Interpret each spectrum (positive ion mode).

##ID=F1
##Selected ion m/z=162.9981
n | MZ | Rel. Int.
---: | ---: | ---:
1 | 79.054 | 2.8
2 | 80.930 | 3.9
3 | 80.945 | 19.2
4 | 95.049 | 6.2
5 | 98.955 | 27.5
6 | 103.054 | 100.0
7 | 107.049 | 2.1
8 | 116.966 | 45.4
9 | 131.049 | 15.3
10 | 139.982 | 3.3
Likely inorganic or metal-containing ion. A better scan would help confirm this. Estimated probability 0.78. Observed at 307 s.

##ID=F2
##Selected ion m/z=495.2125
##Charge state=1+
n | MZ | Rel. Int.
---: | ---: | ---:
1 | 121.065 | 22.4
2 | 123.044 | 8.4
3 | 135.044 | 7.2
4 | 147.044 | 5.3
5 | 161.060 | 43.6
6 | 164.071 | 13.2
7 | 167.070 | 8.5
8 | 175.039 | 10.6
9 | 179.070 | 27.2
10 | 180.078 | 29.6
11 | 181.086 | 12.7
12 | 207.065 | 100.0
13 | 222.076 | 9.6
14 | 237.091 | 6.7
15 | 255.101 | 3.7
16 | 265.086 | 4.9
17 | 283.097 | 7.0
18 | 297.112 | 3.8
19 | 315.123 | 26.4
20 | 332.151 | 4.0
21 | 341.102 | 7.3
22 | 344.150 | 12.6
Likely formula C27H30N2O7 ([M+H]+, ion C27H31N2O7+). Estimated probability 0.75. Observed at 296 s.
Assigned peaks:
  344.150 C19H22NO5+ loss of C8H9NO2
  341.102 C19H17O6+ loss of C8H14N2O
  315.123 C18H19O5+ loss of C9H12N2O2
  283.097 C17H15O4+
  265.086 C17H13O3+
  237.091 C16H13O2+
  222.076 C11H12NO4+
  207.065 C11H11O4+
  181.086 C10H13O3+
  180.078 C10H12O3+•
  179.070 C10H11O3+
  175.039 C10H7O3+
  167.070 C9H11O3+
  164.071 C9H10NO2+
  161.060 C10H9O2+
  147.044 C9H7O2+
  135.044 C8H7O2+
  123.044 C7H7O2+
  121.065 C8H9O+

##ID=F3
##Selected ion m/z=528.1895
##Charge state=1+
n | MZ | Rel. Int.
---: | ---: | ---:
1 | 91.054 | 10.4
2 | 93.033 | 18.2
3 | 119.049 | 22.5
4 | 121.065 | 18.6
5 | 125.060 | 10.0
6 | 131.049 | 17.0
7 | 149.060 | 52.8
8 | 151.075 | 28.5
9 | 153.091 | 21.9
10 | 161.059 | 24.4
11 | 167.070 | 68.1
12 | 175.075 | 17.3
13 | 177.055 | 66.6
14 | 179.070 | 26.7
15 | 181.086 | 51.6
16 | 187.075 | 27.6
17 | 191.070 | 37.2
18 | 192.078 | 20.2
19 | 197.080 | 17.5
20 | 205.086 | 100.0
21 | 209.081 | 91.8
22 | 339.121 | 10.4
Tentative composition C24H34NO10S+. Estimated probability 0.74. Observed at 300 s.
Assigned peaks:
  209.081 C11H13O4+
  205.086 C12H13O3+
  197.080 C10H13O4+
  192.078 C11H12O3+•
  191.070 C11H11O3+
  187.075 C12H11O2+
  181.086 C10H13O3+
  179.070 C10H11O3+
  177.055 C10H9O3+
  175.075 C11H11O2+
  167.070 C9H11O3+
  161.059 C10H9O2+
  153.091 C9H13O2+
  151.075 C9H11O2+
  149.060 C9H9O2+
  131.049 C9H7O+
  125.060 C7H9O2+
  121.065 C8H9O+
  119.049 C8H7O+
  93.033 C6H5O+
  91.054 C7H7+

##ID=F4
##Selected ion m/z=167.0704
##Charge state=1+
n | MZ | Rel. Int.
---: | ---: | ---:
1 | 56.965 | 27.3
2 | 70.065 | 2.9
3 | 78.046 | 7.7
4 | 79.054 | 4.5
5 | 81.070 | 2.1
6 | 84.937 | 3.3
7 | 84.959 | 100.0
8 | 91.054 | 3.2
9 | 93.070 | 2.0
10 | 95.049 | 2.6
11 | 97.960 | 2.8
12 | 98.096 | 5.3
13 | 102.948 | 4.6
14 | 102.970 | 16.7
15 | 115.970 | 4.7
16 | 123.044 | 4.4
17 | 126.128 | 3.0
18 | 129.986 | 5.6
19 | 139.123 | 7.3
Likely calcium adduct ion: CaC3H15N2O3+. Estimated probability 0.54. Observed at 289 s.

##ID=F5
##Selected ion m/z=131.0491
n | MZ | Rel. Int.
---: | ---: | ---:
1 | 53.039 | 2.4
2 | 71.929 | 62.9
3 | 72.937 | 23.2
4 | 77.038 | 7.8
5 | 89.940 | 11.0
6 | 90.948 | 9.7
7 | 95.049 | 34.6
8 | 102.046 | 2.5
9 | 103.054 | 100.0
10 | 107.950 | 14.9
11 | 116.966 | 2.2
Ion formula C9H7O+; adduct and structure open. Observed at 300 s.

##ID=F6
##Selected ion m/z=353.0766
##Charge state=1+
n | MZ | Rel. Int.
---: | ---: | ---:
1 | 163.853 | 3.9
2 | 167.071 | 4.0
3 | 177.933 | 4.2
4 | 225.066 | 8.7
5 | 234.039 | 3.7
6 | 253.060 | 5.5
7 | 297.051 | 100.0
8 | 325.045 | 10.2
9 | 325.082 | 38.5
Precursor loses CO to 325.082, C2H4 to 325.045. Observed at 288 s.

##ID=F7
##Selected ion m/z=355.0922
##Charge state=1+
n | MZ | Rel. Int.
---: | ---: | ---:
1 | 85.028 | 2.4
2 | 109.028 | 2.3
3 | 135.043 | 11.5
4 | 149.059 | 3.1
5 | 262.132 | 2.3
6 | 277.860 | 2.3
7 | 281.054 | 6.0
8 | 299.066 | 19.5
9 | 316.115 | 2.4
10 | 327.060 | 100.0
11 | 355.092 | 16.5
Precursor loses C2H4 to 327.060. Formula candidates: C18H15N2O6+ (85% of fragment height); C14H21NaO7P+ (85% of fragment height). If right, neutral C18H14N2O6, [M+H]+. Under C18H15N2O6+: assigned ions: 327.060 C16H11N2O6+, 299.066 C15H11N2O5+, 281.054 C15H9N2O4+, 135.043 C8H7O2+. Observed at 302 s.

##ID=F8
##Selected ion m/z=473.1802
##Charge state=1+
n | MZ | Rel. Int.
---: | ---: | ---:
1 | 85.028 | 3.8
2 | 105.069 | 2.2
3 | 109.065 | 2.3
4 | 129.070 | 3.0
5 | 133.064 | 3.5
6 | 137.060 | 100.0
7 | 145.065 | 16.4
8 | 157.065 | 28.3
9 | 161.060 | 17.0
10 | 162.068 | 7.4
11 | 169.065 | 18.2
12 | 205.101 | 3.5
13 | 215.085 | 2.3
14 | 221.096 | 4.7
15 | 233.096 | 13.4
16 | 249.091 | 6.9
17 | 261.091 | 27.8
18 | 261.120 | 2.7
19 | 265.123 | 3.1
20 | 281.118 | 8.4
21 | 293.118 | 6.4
Tentatively COc1cc(C2Oc3ccc(C=CCOC4OC(CO)C(O)C(O)C4O)cc3C2CO)ccc1O or a related isomer (C25H30O10, [M+H-H2O]+). Class: 2-arylbenzofuran flavonoids. Estimated probability 0.52. Observed at 293 s.
Possible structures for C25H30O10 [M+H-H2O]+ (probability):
  COc1cc(C2Oc3ccc(C=CCOC4OC(CO)C(O)C(O)C4O)cc3C2CO)ccc1O: 0.34
  none of these: 0.66
Assigned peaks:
  293.118 C19H17O3+ loss of C6H12O6
  281.118 C18H17O3+ loss of C7H12O6
  261.091 C18H13O2+
  249.091 C17H13O2+
  233.096 C17H13O+
  221.096 C16H13O+
  169.065 C12H9O+
  161.060 C10H9O2+
  157.065 C11H9O+
  145.065 C10H9O+
  137.060 C8H9O2+

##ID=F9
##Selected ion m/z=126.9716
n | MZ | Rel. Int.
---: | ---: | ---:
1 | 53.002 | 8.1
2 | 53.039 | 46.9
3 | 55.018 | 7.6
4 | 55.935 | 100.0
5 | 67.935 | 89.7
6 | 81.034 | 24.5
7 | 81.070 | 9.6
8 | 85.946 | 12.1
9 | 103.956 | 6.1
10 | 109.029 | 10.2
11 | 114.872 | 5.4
Likely iron adduct ion: FeC3H5NO+. Estimated probability 0.97. Observed at 279 s.

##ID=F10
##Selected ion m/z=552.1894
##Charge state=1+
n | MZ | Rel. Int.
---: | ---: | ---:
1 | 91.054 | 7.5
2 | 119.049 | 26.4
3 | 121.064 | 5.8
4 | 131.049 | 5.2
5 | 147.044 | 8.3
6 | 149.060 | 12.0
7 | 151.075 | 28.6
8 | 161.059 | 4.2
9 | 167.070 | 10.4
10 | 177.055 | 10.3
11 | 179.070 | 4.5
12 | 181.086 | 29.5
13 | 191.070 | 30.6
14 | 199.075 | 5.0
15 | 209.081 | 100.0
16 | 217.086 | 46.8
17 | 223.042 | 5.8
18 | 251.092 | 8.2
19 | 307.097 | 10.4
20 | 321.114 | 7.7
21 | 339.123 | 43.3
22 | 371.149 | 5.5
Small ions: 167.070 C9H11O3+, 121.064 C8H9O+, 91.054 C7H7+. Observed at 305 s.

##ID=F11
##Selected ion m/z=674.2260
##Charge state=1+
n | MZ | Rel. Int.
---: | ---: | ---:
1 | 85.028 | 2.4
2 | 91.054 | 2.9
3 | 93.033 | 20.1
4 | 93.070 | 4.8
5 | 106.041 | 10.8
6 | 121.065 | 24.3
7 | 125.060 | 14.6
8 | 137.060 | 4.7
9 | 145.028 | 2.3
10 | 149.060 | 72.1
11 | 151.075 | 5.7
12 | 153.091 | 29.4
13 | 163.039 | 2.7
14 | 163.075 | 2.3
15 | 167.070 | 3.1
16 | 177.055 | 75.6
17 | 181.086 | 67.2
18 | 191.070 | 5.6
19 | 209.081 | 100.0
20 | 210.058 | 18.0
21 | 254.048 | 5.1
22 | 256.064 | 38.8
Tentative composition C33H40NO12S+. Estimated probability 0.71. Observed at 292 s.
Assigned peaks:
  256.064 C11H14NO4S+
  254.048 C11H12NO4S+
  210.058 C10H12NO2S+
  209.081 C11H13O4+
  191.070 C11H11O3+
  181.086 C10H13O3+
  177.055 C10H9O3+
  153.091 C9H13O2+
  151.075 C9H11O2+
  149.060 C9H9O2+
  137.060 C8H9O2+
  125.060 C7H9O2+
  121.065 C8H9O+
  106.041 C7H6O+•
  93.070 C7H9+
  93.033 C6H5O+

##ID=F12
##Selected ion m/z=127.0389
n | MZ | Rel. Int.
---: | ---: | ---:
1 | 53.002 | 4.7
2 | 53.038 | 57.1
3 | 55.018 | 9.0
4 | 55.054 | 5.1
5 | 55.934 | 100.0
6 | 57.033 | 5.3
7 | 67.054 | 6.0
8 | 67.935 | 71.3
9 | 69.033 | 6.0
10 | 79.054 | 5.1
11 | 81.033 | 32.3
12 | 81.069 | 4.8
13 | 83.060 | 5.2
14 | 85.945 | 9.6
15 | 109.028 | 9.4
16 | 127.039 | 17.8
Ion formula C6H7O3+; adduct and structure open. May be an in-source fragment. Much of the strong signal is not assigned to this ion. Observed at 281 s.

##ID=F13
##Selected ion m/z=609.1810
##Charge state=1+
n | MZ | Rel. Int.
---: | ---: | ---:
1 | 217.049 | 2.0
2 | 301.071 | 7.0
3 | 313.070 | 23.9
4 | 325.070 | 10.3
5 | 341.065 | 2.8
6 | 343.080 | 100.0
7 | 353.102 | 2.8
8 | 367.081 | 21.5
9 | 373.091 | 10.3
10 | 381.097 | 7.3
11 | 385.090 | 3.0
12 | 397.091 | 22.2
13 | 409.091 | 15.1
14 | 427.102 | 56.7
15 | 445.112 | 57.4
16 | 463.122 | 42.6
Tentatively COc1cc(-c2cc(=O)c3c(O)c(C4OC(CO)C(O)C(O)C4OC4OC(C)C(O)C(O)C4O)c(O)cc3o2)ccc1O or a related isomer (C28H32O15, [M+H]+). Estimated probability 0.52. Observed at 283 s.
Assigned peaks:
  463.122 C22H23O11+ loss of C6H10O4
  445.112 C22H21O10+ loss of C6H12O5
  427.102 C22H19O9+ loss of C6H14O6
  397.091 C21H17O8+
  381.097 C21H17O7+
  373.091 C19H17O8+
  367.081 C20H15O7+
  343.080 C18H15O7+
  325.070 C18H13O6+
  313.070 C17H13O6+
  301.071 C16H13O6+

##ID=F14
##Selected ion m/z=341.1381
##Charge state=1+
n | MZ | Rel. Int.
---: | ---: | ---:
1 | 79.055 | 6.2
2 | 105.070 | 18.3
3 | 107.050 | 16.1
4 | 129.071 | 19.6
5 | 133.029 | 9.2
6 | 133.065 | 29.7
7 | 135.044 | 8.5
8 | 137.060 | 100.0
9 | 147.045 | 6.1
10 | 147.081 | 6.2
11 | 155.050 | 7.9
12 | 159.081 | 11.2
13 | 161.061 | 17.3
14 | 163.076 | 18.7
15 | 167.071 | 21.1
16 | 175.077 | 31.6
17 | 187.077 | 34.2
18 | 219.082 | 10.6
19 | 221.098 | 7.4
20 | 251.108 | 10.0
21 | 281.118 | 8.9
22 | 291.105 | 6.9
Ion formula C20H21O5+; adduct and structure open. A better scan would help confirm this. Observed at 283 s.

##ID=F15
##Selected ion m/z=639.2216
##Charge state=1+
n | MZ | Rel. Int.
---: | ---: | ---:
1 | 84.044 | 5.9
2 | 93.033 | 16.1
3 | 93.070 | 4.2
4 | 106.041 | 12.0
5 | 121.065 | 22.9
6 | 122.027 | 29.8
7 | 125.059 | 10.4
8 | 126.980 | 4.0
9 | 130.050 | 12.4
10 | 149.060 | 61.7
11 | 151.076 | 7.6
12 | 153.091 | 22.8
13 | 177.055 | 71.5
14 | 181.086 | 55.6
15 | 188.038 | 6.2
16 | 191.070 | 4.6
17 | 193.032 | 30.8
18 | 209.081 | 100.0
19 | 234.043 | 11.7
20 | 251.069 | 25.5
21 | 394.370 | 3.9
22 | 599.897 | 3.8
Tentative composition C29H39N2O12S+. Estimated probability 0.51. Observed at 277 s.
Assigned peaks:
  234.043 C8H12NO5S+
  209.081 C11H13O4+
  193.032 C10H9O2S+
  191.070 C11H11O3+
  188.038 C7H10NO3S+
  181.086 C10H13O3+
  177.055 C10H9O3+
  153.091 C9H13O2+
  151.076 C9H11O2+
  149.060 C9H9O2+
  130.050 C5H8NO3+
  125.059 C7H9O2+
  122.027 C3H8NO2S+
  121.065 C8H9O+
  106.041 C7H6O+•
  93.070 C7H9+
  93.033 C6H5O+
  84.044 C4H6NO+

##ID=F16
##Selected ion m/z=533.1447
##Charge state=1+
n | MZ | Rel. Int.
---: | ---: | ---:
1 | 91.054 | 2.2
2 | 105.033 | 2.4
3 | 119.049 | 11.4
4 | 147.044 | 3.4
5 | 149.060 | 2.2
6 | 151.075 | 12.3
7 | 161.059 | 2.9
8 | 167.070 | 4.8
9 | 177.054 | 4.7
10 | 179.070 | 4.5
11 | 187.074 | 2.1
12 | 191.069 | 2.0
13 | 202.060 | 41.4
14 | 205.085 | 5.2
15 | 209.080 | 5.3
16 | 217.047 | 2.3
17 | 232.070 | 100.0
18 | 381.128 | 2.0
Tentative composition C24H30NaO10S+. Estimated probability 0.77. Observed at 300 s.
Assigned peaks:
  232.070 C11H13NaO4+•
  209.080 C11H13O4+
  205.085 C12H13O3+
  202.060 C10H11NaO3+•
  179.070 C10H11O3+
  177.054 C10H9O3+
  167.070 C9H11O3+
  151.075 C9H11O2+
  119.049 C8H7O+

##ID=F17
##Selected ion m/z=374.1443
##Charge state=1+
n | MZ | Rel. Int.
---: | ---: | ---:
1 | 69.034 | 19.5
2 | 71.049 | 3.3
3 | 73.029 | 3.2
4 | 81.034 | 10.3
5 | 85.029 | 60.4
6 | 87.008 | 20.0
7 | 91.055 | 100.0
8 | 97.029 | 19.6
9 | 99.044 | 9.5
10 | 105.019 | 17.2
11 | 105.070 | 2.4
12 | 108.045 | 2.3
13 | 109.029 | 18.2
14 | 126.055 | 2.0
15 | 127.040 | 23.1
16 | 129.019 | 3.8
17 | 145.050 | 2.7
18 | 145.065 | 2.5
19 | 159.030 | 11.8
Tentatively O=C(O)CC(=O)OCC1OC(OCc2ccccc2)C(O)C(O)C1O or a related isomer (C16H20O9, [M+NH4]+). Class: Organooxygen compounds. Estimated probability 0.55. Observed at 281 s.
Possible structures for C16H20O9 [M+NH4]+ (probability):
  O=C(O)CC(=O)OCC1OC(OCc2ccccc2)C(O)C(O)C1O: 0.55
  none of these: 0.45
Assigned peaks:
  127.040 C6H7O3+
  109.029 C6H5O2+
  105.019 C3H5O4+
  99.044 C5H7O2+
  97.029 C5H5O2+
  91.055 C7H7+
  87.008 C3H3O3+
  85.029 C4H5O2+
  81.034 C5H5O+
  69.034 C4H5O+

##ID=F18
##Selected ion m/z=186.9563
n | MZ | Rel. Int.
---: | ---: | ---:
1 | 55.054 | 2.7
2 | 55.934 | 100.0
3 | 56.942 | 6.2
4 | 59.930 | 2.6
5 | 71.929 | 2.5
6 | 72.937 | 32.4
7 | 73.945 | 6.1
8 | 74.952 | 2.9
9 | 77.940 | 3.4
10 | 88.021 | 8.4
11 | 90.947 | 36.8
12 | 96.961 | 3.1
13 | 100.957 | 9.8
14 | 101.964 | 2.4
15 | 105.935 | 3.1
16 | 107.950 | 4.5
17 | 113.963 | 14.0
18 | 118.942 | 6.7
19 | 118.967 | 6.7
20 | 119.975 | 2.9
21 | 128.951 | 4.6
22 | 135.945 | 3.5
Likely inorganic or metal-containing ion. Estimated probability 0.80. Observed at 299 s.

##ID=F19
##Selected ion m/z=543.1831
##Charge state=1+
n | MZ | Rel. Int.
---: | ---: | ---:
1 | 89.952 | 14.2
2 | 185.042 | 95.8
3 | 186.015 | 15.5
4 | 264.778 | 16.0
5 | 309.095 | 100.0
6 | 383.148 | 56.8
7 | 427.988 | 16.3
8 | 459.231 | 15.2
Tentative composition C26H32NaO11+. Estimated probability 0.65. Observed at 283 s.
Possible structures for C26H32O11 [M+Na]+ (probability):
  CC12CC(c3ccoc3)OC(=O)C1CCC1(C)C2C2C=CC1(OC1OC(CO)C(O)C(O)C1O)C(=O)O2: 0.10
  none of these: 0.90
Assigned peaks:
  383.148 C22H23O6+ loss of C4H9NaO5
  186.015 C7H6O6+•
  185.042 C6H10NaO5+

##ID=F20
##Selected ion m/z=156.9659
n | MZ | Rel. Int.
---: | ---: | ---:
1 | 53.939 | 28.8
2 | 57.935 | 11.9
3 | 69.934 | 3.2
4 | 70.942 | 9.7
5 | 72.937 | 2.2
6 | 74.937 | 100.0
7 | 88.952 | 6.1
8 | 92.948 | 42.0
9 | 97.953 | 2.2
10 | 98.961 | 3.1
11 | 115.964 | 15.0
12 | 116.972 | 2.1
Likely inorganic or metal-containing ion. Estimated probability 0.80. Observed at 290 s.

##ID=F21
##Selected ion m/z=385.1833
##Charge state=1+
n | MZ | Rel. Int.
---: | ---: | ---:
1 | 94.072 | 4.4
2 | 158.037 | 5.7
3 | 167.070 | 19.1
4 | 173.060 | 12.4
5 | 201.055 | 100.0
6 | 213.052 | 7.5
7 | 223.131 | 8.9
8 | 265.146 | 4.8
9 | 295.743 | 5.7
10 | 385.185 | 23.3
Tentative composition C17H30NaO8+. A better scan would help confirm this. Estimated probability 0.73. Observed at 295 s.
Assigned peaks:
  385.185 C17H30NaO8+ precursor
  223.131 C11H20NaO3+ loss of C6H10O5
  201.055 C12H9O3+ loss of C5H21NaO5
  173.060 C11H9O2+
  167.070 C9H11O3+

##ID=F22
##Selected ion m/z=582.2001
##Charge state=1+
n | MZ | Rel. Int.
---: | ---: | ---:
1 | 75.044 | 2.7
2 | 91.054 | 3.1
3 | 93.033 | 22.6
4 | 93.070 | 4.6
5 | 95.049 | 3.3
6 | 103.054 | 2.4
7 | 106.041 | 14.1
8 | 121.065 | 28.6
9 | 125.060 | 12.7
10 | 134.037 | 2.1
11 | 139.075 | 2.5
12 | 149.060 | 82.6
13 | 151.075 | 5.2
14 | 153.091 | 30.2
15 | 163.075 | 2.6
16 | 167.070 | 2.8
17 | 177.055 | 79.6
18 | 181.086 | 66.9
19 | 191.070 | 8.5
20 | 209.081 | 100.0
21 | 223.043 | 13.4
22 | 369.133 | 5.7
Small ions: 153.091 C9H13O2+, 151.075 C9H11O2+, 125.060 C7H9O2+, 121.065 C8H9O+, 93.033 C6H5O+. Formula candidates: C21H37NNaO16+ (97% of fragment height); C27H36NO11S+ (100% of fragment height). Observed at 305 s.

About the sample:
Sample origin: Piper
MS platform: Orbitrap ID-X
Preparation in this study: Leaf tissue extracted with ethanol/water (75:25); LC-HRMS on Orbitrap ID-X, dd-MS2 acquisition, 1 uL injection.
Sample metadata: method: LC-HRMS Orbitrap ID-X, dd-MS2, 1 uL injection; material: leaf; extract: ethanol/water 75:25
Project: Piper Plants LC-HRMS Screening
